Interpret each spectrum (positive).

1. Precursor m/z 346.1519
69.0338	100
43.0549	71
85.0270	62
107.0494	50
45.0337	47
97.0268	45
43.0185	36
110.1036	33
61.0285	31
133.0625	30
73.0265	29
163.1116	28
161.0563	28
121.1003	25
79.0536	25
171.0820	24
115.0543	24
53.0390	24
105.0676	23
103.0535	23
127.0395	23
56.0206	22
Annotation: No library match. No confident formula. Low-mass fragments fit 127.0395 C6H7O3+, 115.0543 C9H7+, 79.0536 C6H7+, 61.0285 C2H5O2+, 53.0390 C4H5+, 45.0337 C2H5O+, 43.0549 C3H7+, 43.0185 C2H3O+. Observed at 147 s.

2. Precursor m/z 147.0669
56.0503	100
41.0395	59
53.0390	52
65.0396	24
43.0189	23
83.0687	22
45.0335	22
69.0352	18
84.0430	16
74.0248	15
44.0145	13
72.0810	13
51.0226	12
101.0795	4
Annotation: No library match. Ranked ion formulas (unconfirmed): C7H7N4+ (54% of fragment height). Top candidate: [M+H]+ of C7H6N4. If C7H7N4+: main product ions: 65.0396 C5H5+, 53.0390 C4H5+, 51.0226 C4H3+, 41.0395 C3H5+. Observed at 28 s.

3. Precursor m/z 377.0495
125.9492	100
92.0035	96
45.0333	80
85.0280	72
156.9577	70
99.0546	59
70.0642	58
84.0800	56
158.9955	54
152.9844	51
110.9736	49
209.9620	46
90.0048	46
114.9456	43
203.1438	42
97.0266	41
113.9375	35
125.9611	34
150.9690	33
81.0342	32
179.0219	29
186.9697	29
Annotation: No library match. No confident formula. Low-mass fragments fit 85.0280 C4H5O2+, 84.0800 C5H10N+, 81.0342 C5H5O+, 45.0333 C2H5O+. Observed at 38 s.

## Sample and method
Study design: Pooled quality control sample made from 199 apple fruit samples was analysed by data-dependent iterative MS/MS to support metabolite annotation. Runs differ only in collision energy (20 eV or 40 eV) with five injections each.
Preparation in this study: Apple peel and flesh extracted together with methanol; reverse-phase C18 LC, Agilent 6545 Q-TOF, positive ESI, iterative data-dependent MS/MS at 20 and 40 eV collision energy.
Method: positive ESI, C18, iterative data-dependent MS/MS, collision energy 40 eV
Run type: pooled QC
Data set: Apple Fruit Methanolic Extraction of Metabolites - Data Dependent LC-MSMS
